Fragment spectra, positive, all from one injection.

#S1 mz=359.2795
67.0546/31.7(C5H7+) 69.0702/18.8(C5H9+) 81.0701/62.2(C6H9+) 83.0857/23.6(C6H11+) 93.0700/39.0(C7H9+) 95.0856/68.9(C7H11+) 97.1014/19.3(C7H13+) 107.0858/40.0(C8H11+) 109.1015/42.9(C8H13+) 121.1016/80.4 133.1017/23.7(C10H13+) 135.1173/84.1(C10H15+) 137.0603/88.9(C8H9O2+) 138.0636/20.1 147.1173/21.9(C11H15+) 149.1328/45.9(C11H17+) 161.1326/19.2(C12H17+) 163.0756/19.2(C10H11O2+) 163.1483/22.9(C12H19+) 249.1853/17.2 277.1802/93.0 277.2164/100.0(C18H29O2+ (loss of C2H10O3)) 278.1835/63.8 278.2195/24.2 295.1907/32.4 296.1940/20.9 309.2427/43.1(C19H33O3+ (loss of CH6O2)) 319.2247/38.1
ID: Likely formula C20H38O5 ([M+H]+, ion C20H39O5+). Class: Fatty Acyls. This scan alone may not settle the call. Estimated probability 0.92. Retention time: 5.3 min.

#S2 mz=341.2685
55.0184/13.5(C3H3O+) 55.0547/16.3(C4H7+) 67.0546/25.9(C5H7+) 69.0702/17.6(C5H9+) 71.0858/16.2(C5H11+) 79.0545/15.4(C6H7+) 81.0701/35.3(C6H9+) 83.0857/19.5(C6H11+) 93.0700/25.0(C7H9+) 95.0857/34.9(C7H11+) 97.1013/22.1(C7H13+) 107.0858/24.7(C8H11+) 109.1015/21.8(C8H13+) 119.0859/11.3(C9H11+) 121.1016/33.4 125.0965/43.2(C8H13O+) 133.1016/17.8(C10H13+) 135.1173/29.2(C10H15+) 137.0603/64.8(C8H9O2+) 147.1172/13.3(C11H15+) 149.1328/12.2(C11H17+) 151.1120/18.2(C10H15O+) 264.2688/21.5 275.2008/15.8(C18H27O2+ (loss of C2H10O2)) 277.1801/51.0 277.2164/34.6(C18H29O2+ (loss of C2H8O2)) 293.2113/100.0(C18H29O3+ (loss of C2H8O)) 295.1906/19.1
ID: Likely formula C20H36O4 ([M+H]+, ion C20H37O4+). Estimated probability 0.86. Retention time: 5.3 min.

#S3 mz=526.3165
57.0704/10.7(C4H9+) 60.0449/5.8(C2H6NO+) 60.0813/5.9(C3H10N+) 69.0702/3.1 71.0859/10.5(C5H11+) 81.0701/5.4(C6H9+) 85.1013/6.6(C6H13+) 86.0966/21.2(C5H12N+) 87.0999/5.9 88.0394/38.3(C3H6NO2+) 95.0856/7.6(C7H11+) 97.1014/3.4 98.9843/6.6(H4O4P+) 104.1072/86.6(C5H14NO+) 105.1106/21.5 106.0501/17.3(C3H8NO3+) 109.1015/4.9(C8H13+) 125.0003/8.2(C2H6O4P+) 155.0107/21.4(C3H8O5P+) 173.0214/3.4 184.0740/100.0(C5H15NO4P+) 185.0773/27.4 186.0782/7.4 341.3054/44.7(C21H41O3+) 342.3087/13.2 354.3004/3.9 421.2719/4.8(C21H42O6P+) 507.3656/3.6
ID: A weak lead: LPS 18:0, C24H48NO9P, [M+H]+. Estimated probability 0.66. Retention time: 5.4 min.

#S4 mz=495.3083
55.0548/2.4 57.0340/3.5 57.0704/1.8 67.0546/5.5(C5H7+) 69.0702/4.5(C5H9+) 71.0859/1.1 75.0443/1.4 79.0545/1.1 81.0701/9.6(C6H9+) 83.0857/4.8(C6H11+) 86.0966/1.3 93.0700/1.9 95.0856/11.7(C7H11+) 97.1013/4.7(C7H13+) 98.9843/61.6(H4O4P+) 104.1071/4.9 107.0857/1.7 109.1015/6.2(C8H13+) 111.1171/1.7 121.1015/2.3 123.1172/3.1 135.1173/1.8 137.1331/1.1 155.0107/100.0(C3H8O5P+) 156.0140/3.3 173.0214/20.9(C3H10O6P+) 184.0739/4.2 229.0474/12.0(C6H14O7P+)
ID: Likely formula C24H47O8P ([M+H]+, ion C24H48O8P+). Class: Glycerophospholipids. Estimated probability 0.99. Retention time: 5.4 min.

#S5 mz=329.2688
57.0704/32.3(C4H9+) 67.0547/50.7(C5H7+) 69.0703/44.4(C5H9+) 71.0859/19.3(C5H11+) 76.0396/63.5 81.0701/100.0(C6H9+) 83.0857/42.2(C6H11+) 93.0700/30.6(C7H9+) 95.0857/98.8(C7H11+) 97.1014/47.5(C7H13+) 107.0858/34.1(C8H11+) 109.1015/57.2(C8H13+) 119.0860/17.9(C9H11+) 121.1016/63.5 123.1172/30.5(C9H15+) 131.0860/18.7(C10H11+) 133.1017/24.2(C10H13+) 135.1174/35.8(C10H15+) 137.1331/19.8(C10H17+) 139.1124/33.1(C9H15O+) 147.1173/24.4(C11H15+) 149.1329/24.2(C11H17+) 161.1328/18.8(C12H17+) 201.1494/40.1(C11H21O3+) 217.0499/75.1 245.2266/22.6(C18H29+ (loss of CH8O4)) 273.1126/20.1 279.2323/58.9(C18H31O2+ (loss of CH6O2))
ID: Likely formula C19H36O4 ([M+H]+, ion C19H37O4+). Class: Fatty Acyls. Estimated probability 0.82. Retention time: 5.4 min.

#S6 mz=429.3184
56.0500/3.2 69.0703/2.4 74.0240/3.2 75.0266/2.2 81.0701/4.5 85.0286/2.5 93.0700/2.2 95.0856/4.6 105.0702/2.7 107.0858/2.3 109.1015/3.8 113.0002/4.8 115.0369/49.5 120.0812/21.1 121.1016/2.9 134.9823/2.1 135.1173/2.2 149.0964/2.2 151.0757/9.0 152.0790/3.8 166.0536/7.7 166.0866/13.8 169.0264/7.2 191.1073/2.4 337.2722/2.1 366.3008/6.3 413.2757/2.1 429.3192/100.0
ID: By mass alone: 151.0757 C9H11O2+, 120.0812 C8H10N+, 109.1015 C8H13+, 105.0702 C8H9+, 95.0856 C7H11+, 85.0286 C4H5O2+, 81.0701 C6H9+, 74.0240 C2H4NO2+, 56.0500 C3H6N+. Commonly read as 120.0812 (phenylalanine immonium), though other structures fit. Formula: undetermined. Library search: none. Retention time: 5.4 min.

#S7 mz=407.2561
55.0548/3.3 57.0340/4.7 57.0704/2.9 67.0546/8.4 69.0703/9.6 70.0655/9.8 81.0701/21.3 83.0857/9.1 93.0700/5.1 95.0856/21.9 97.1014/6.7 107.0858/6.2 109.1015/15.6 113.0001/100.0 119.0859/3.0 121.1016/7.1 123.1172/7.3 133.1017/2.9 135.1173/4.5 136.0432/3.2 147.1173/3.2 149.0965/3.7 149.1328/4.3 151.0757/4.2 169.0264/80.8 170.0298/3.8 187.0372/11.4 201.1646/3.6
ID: Formula candidates: C20H40O6P+ (93% of fragment height); C25H36NaO3+ (93% of fragment height). The first would be C20H39O6P as [M+H]+. If C20H40O6P+: fragment formulas: 187.0372 C4H12O6P+, 169.0264 C4H10O5P+, 151.0757 C9H11O2+, 149.1328 C11H17+, 135.1173 C10H15+, 123.1172 C9H15+, 113.0001 CH6O4P+, 109.1015 C8H13+, 107.0858 C8H11+, 97.1014 C7H13+, 95.0856 C7H11+, 93.0700 C7H9+, 83.0857 C6H11+, 81.0701 C6H9+, 69.0703 C5H9+, 67.0546 C5H7+, 57.0340 C3H5O+. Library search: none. Retention time: 5.4 min.

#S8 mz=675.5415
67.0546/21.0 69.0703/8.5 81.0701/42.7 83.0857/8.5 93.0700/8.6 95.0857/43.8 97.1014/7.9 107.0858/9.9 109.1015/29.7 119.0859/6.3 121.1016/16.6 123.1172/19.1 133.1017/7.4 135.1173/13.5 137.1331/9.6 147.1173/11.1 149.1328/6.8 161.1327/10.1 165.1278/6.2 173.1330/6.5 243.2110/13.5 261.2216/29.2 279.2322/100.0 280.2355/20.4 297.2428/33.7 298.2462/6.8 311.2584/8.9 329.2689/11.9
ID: Formula candidates: C38H75O9+ (95% of fragment height). The first would be C38H74O9 as [M+H]+. If C38H75O9+: peaks explained: 329.2689 C19H37O4+, 311.2584 C19H35O3+, 297.2428 C18H33O3+, 279.2322 C18H31O2+, 261.2216 C18H29O+, 243.2110 C18H27+, 173.1330 C13H17+, 165.1278 C11H17O+, 161.1327 C12H17+, 149.1328 C11H17+, 147.1173 C11H15+, 137.1331 C10H17+, 135.1173 C10H15+, 133.1017 C10H13+, 123.1172 C9H15+, 119.0859 C9H11+, 109.1015 C8H13+, 107.0858 C8H11+, 97.1014 C7H13+, 95.0857 C7H11+, 93.0700 C7H9+, 83.0857 C6H11+, 81.0701 C6H9+, 69.0703 C5H9+, 67.0546 C5H7+. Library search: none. Retention time: 5.4 min.

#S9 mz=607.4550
67.0546/1.4 69.0703/1.5 81.0701/2.2 82.0653/0.8 83.0857/1.3 91.0542/1.0 93.0701/1.3 94.0653/1.2 95.0857/1.7 97.1013/1.0 105.0701/0.8 107.0858/1.2 109.1016/1.3 119.0859/1.2 121.1017/1.1 133.1015/1.0 135.1171/1.0 165.0914/1.7 166.0947/0.8 168.0659/1.0 184.0739/1.2 290.2483/1.0 293.2090/7.2(C16H30NaO3+) 294.2125/0.8 337.2353/77.6(C18H34NaO4+) 338.2386/17.1 339.2408/1.2 607.4554/100.0(C34H64NaO7+ (precursor))
ID: Tentative composition C34H64NaO7+. Retention time: 5.4 min.

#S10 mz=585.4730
67.0546/28.8(C5H7+) 69.0703/18.8(C5H9+) 81.0701/53.9(C6H9+) 83.0857/17.8(C6H11+) 93.0700/12.9(C7H9+) 95.0857/63.4(C7H11+) 97.1013/20.0(C7H13+) 103.0392/12.6(C4H7O3+) 107.0857/13.9(C8H11+) 109.1015/41.5(C8H13+) 111.1171/9.8(C8H15+) 119.0859/10.4(C9H11+) 121.1016/24.6 123.1172/28.1(C9H15+) 133.1017/14.3(C10H13+) 135.1173/21.4(C10H15+) 137.1331/14.0(C10H17+) 147.1173/15.8(C11H15+) 149.1329/9.6(C11H17+) 161.1326/17.1(C12H17+) 217.1954/11.8(C16H25+) 235.2060/10.4(C16H27O+) 243.2110/12.5(C18H27+) 253.2167/11.2(C16H29O2+) 261.2216/28.5(C18H29O+) 279.2322/100.0(C18H31O2+) 280.2355/19.4 297.2428/43.9(C18H33O3+)
ID: Tentative composition C34H65O7+. Retention time: 5.4 min.

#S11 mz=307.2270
55.0548/35.0(C4H7+) 67.0546/45.8(C5H7+) 69.0703/18.7(C5H9+) 79.0545/66.6(C6H7+) 81.0701/47.2(C6H9+) 83.0494/22.9(C5H7O+) 83.0857/30.1(C6H11+) 91.0543/31.0(C7H7+) 93.0700/61.1(C7H9+) 95.0857/37.2(C7H11+) 97.1014/57.3(C7H13+) 105.0702/42.5(C8H9+) 107.0494/19.3(C7H7O+) 107.0858/100.0(C8H11+) 109.1015/36.6(C8H13+) 119.0860/39.2(C9H11+) 121.1016/37.6 125.0966/80.3(C8H13O+) 131.0861/21.1(C10H11+) 133.1017/42.8(C10H13+) 135.0809/24.3(C9H11O+) 145.1017/20.6(C11H13+) 147.1173/32.2(C11H15+) 149.0965/72.3(C10H13O+) 159.1171/18.7(C12H15+) 203.1287/23.6 219.1747/22.2(C15H23O+ (loss of C4H8O2)) 275.2009/70.1(C18H27O2+ (loss of CH4O))
ID: A weak lead: FA 18:4;O methyl ester, C19H30O3, [M+H]+. Estimated probability 0.51. Retention time: 5.4 min.

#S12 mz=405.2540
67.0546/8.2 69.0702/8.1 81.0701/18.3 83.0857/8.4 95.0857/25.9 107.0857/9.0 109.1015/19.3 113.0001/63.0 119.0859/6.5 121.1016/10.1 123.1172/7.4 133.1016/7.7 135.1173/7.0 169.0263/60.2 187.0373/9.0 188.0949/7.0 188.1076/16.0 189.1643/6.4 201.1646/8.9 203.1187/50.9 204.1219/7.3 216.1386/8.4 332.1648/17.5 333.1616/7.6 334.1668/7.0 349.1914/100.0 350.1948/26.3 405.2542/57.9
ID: Mass differences fit C4H8 to 349.1914. By mass alone: 135.1173 C10H15+, 133.1016 C10H13+, 123.1172 C9H15+, 119.0859 C9H11+, 109.1015 C8H13+, 107.0857 C8H11+, 95.0857 C7H11+, 83.0857 C6H11+, 81.0701 C6H9+, 69.0702 C5H9+, 67.0546 C5H7+. Formula: undetermined. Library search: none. Retention time: 5.5 min.

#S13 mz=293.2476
67.0546/66.1(C5H7+) 69.0702/10.3(C5H9+) 79.0545/7.2(C6H7+) 81.0701/99.7(C6H9+) 83.0857/8.8(C6H11+) 93.0700/14.0(C7H9+) 95.0856/100.0(C7H11+) 96.0890/7.8 107.0857/12.0(C8H11+) 109.1015/48.2(C8H13+) 119.0859/7.0(C9H11+) 121.1015/14.9 123.1171/26.1(C9H15+) 131.0860/8.5(C10H11+) 133.1016/7.1(C10H13+) 135.1173/11.7(C10H15+) 137.1330/14.0(C10H17+) 145.1016/7.2(C11H13+) 147.1172/7.8(C11H15+) 149.1328/9.4(C11H17+) 151.1484/6.7(C11H19+) 159.1170/9.5(C12H15+) 161.1326/6.7(C12H17+) 173.1329/11.2 187.1487/6.4 243.2109/8.6(C18H27+ (loss of CH6O2)) 261.2214/8.6(C18H29O+ (loss of CH4O)) 293.2477/12.0(C19H33O2+ (precursor))
ID: A weak lead: FA 18:3 methyl ester, C19H32O2, [M+H]+. Estimated probability 0.84. Retention time: 5.5 min.

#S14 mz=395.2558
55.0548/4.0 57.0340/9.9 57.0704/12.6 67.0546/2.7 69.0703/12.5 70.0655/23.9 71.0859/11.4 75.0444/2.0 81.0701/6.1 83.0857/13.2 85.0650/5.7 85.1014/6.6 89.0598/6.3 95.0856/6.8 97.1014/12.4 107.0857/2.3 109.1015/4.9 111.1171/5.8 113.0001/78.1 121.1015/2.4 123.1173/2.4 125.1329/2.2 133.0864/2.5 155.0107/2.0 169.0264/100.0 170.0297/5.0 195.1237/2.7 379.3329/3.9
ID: By mass alone: 111.1171 C8H15+, 97.1014 C7H13+, 95.0856 C7H11+, 89.0598 C4H9O2+, 85.1014 C6H13+, 85.0650 C5H9O+, 83.0857 C6H11+, 81.0701 C6H9+, 71.0859 C5H11+, 70.0655 C4H8N+, 69.0703 C5H9+, 57.0704 C4H9+, 57.0340 C3H5O+. Commonly read as 70.0655 (proline immonium), though other structures fit. Formula: undetermined. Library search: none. Retention time: 5.5 min.

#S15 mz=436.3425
57.0340/45.1(C3H5O+) 67.0546/65.9(C5H7+) 69.0702/41.0(C5H9+) 79.0545/48.9(C6H7+) 81.0701/72.3(C6H9+) 91.0543/79.4(C7H7+) 93.0700/67.1(C7H9+) 95.0856/65.2(C7H11+) 105.0701/91.8(C8H9+) 107.0857/39.1(C8H11+) 109.1014/32.1(C8H13+) 117.0702/54.9(C9H9+) 119.0859/53.7(C9H11+) 121.1015/41.6 123.0444/38.3(C7H7O2+) 129.0703/35.9(C10H9+) 131.0860/73.7(C10H11+) 133.1016/48.2(C10H13+) 143.0860/40.6(C11H11+) 145.1016/49.8(C11H13+) 147.1172/24.5(C11H15+) 157.1013/28.5(C12H13+) 159.1169/29.6(C12H15+) 169.0263/32.1 171.1171/35.2(C13H15+) 173.1329/26.1(C13H17+) 185.1331/24.7(C14H17+) 312.1596/100.0
ID: Composition C26H46NO4+; not identified further. Estimated probability 0.99. Retention time: 5.5 min.

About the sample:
Organism: Mus musculus
MS platform: Q-Exactive
Material: feces
Title: assorted dataset
Tags: hypoxia atherosclerosis sleep apnea
